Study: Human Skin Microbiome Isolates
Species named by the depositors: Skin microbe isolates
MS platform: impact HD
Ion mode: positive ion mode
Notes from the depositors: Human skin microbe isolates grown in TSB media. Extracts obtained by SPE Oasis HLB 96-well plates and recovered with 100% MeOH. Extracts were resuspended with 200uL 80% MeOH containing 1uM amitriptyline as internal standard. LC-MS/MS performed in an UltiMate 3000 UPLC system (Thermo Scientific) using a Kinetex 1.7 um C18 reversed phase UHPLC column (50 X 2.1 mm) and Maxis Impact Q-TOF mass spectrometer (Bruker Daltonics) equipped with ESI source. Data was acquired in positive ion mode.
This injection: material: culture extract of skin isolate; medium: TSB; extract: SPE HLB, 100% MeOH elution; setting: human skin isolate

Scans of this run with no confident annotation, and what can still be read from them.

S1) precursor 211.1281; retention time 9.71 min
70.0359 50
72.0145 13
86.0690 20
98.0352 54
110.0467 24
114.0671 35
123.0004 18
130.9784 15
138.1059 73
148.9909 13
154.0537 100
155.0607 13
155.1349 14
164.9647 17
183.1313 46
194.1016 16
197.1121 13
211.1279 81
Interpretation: Losses from the precursor: NH3 to 194.1016. No confident formula. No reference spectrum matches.

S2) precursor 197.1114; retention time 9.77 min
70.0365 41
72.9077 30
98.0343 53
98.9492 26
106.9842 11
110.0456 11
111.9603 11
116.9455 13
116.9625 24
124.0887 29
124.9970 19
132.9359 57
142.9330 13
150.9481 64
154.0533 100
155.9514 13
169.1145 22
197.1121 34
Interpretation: No confident formula. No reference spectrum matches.

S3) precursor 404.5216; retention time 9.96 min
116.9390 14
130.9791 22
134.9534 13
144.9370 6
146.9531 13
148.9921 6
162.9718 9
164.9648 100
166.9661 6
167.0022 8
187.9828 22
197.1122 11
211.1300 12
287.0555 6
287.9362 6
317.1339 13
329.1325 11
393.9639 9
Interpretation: Likely inorganic or metal-containing ion. This scan alone may not settle the call. (p = 0.78)
